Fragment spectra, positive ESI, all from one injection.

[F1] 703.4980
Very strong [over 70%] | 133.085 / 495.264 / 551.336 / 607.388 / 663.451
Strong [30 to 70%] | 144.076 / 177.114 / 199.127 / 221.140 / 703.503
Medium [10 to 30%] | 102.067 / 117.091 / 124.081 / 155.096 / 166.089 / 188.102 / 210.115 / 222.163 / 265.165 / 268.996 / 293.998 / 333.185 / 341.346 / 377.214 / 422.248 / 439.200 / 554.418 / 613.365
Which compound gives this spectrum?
No annotation. Observed at 586 s.

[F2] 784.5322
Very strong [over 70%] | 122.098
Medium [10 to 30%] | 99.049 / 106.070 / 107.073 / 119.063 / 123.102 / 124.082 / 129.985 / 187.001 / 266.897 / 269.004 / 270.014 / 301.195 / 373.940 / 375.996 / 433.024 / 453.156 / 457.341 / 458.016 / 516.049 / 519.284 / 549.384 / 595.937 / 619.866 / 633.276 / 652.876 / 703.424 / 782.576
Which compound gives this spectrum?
Low-mass fragments fit 122.098 C8H12N+. Observed at 631 s.

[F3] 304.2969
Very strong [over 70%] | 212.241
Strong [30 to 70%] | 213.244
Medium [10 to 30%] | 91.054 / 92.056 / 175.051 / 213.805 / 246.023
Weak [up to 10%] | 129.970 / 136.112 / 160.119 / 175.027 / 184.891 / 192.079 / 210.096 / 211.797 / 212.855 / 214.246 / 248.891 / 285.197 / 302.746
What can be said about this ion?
The ion is C21H38N+. A better scan would help confirm this. Much of the strong signal is not assigned to this ion. Observed at 595 s.

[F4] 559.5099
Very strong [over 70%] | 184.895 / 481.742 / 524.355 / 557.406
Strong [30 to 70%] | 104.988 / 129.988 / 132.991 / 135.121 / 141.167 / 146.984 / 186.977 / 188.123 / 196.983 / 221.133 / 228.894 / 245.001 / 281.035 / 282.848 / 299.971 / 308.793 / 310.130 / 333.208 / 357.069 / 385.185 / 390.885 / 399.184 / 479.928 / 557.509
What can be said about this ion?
Tentative composition C34H68N2NaO2+. This ion alone may not settle the call. Observed at 584 s.

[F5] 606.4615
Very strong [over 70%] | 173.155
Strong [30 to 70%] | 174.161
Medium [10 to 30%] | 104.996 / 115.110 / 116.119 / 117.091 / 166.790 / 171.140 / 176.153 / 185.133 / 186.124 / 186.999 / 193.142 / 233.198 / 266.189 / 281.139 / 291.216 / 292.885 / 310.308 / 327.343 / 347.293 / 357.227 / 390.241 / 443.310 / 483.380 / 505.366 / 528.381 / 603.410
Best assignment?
Low-mass fragments fit 174.161 C8H20N3O+, 173.155 C10H21O2+, 116.119 C5H14N3+. Observed at 620 s.

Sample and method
Mass spectrometer: impact
Run details: method: injection 20 uL; extract: carbon solid-phase filter; material: sea surface water
Title: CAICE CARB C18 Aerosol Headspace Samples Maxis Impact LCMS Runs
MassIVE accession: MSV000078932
